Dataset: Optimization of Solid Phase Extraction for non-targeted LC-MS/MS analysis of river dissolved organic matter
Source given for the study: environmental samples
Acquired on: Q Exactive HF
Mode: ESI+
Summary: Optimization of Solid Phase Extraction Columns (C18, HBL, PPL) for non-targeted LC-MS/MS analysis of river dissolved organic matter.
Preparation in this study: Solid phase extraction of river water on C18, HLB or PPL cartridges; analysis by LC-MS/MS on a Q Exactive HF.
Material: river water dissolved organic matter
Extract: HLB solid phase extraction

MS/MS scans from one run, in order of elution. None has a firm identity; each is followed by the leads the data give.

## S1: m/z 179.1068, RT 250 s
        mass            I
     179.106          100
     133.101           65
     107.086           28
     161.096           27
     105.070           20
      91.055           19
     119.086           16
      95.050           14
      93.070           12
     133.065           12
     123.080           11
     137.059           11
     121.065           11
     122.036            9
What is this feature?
Ion C11H15O2+, likely [M+H]+ of C11H14O2; structure open. (p = 0.77).
Structure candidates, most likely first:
  Loliolide, CC1(C)CC(O)CC2(C)OC(=O)C=C12 as [M+H-H2O]+ (0.19)
  4a,7-dimethyl-6,8a-dihydro-5H-chromen-2-one, CC1=CC2OC(=O)C=CC2(C)CC1 as [M+H]+ (0.04)
  none of these (0.77)
Peak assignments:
  91.055 = C7H7+ loss of C4H8O2
  93.070 = C7H9+ loss of C4H6O2
  95.050 = C6H7O+ loss of C5H8O
  105.070 = C8H9+ loss of C3H6O2
  107.086 = C8H11+ loss of C3H4O2
  119.086 = C9H11+ loss of C2H4O2
  121.065 = C8H9O+ loss of C3H6O
  122.036 = C7H6O2+•
  123.080 = C8H11O+ loss of C3H4O
  133.065 = C9H9O+ loss of C2H6O
  133.101 = C10H13+ loss of CH2O2
  137.059 = C8H9O2+ loss of C3H6
  161.096 = C11H13O+ loss of H2O
  179.106 = precursor

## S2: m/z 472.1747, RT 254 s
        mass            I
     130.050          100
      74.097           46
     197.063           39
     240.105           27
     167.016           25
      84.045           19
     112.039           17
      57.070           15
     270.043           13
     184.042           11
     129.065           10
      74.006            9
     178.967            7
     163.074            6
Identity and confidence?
Best ion formula, uncertain: C20H30N3O8S+. (p = 0.66).
Peak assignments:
  57.070 = C4H9+
  74.006 = C2H4NS+
  74.097 = C4H12N+
  84.045 = C4H6NO+
  112.039 = C5H6NO2+
  129.065 = C5H9N2O2+
  130.050 = C5H8NO3+
  167.016 = C8H7O2S+
  197.063 = C10H13O2S+
  240.105 = C12H18NO2S+
  270.043 = C11H12NO5S+

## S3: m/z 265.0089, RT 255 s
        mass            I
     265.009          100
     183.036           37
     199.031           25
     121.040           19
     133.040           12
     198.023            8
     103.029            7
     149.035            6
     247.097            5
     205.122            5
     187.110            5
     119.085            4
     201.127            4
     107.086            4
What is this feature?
No confident formula. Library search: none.

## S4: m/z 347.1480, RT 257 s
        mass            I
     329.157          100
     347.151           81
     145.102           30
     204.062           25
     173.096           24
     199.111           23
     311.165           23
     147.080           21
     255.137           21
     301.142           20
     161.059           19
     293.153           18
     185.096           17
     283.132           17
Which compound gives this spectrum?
Neutral losses: CH2O2 to 301.142, CH2O2 + H2O to 283.132, C6H10O5 to 185.096. Small ions: 173.096 C12H13O+, 147.080 C10H11O+. No confident formula. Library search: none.

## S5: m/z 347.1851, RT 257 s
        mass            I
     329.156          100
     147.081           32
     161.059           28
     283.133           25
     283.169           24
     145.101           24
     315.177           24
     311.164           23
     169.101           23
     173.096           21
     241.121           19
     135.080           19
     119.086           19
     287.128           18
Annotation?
Ion C20H27O5+, likely [M+H]+ of C20H26O5; structure open. (p = 0.72).
Structure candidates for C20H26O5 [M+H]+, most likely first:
  Prednienic acid, CC12C=CC(=O)C=C1CCC1C2C(O)CC2(C)C1CCC2(O)C(=O)O (0.15)
  none of these (0.85)
Peak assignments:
  119.086 = C9H11+
  135.080 = C9H11O+
  145.101 = C11H13+
  147.081 = C10H11O+
  161.059 = C10H9O2+ loss of C10H18O3
  169.101 = C13H13+ loss of C7H14O5
  173.096 = C12H13O+ loss of C8H14O4
  283.133 = C18H19O3+ loss of C2H8O2
  283.169 = C19H23O2+ loss of CH2O2 + H2O
  287.128 = C17H19O4+ loss of C3H8O
  311.164 = C20H23O3+ loss of 2 H2O

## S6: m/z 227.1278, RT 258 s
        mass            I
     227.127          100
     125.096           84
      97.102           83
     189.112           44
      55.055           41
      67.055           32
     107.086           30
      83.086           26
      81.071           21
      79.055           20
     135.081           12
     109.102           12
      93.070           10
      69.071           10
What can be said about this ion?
Neutral losses: C6H10O4 to 81.071. Small ions: 135.081 C9H11O+, 125.096 C8H13O+, 109.102 C8H13+, 107.086 C8H11+, 97.102 C7H13+, 93.070 C7H9+. Formula candidates: C12H19O4+ (score 0.30, explains 58%). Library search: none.

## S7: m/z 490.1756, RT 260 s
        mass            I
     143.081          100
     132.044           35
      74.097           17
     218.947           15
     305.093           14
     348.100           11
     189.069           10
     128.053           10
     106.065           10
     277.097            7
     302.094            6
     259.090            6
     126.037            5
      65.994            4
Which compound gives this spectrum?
Small ions: 143.081 C6H11N2O2+, 132.044 C8H6NO+, 106.065 C7H8N+, 74.097 C4H12N+. No confident formula. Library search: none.

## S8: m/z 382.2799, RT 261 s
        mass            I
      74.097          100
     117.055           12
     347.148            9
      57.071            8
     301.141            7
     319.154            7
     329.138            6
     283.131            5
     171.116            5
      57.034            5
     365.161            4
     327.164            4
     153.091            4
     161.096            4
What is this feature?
Best ion formula, uncertain: C18H40NO7+. This ion alone may not settle the call. (p = 0.69).
Peak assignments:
  57.034 = C3H5O+
  57.071 = C4H9+
  74.097 = C4H12N+
  117.055 = C5H9O3+
  153.091 = C9H13O2+
  171.116 = C13H15+
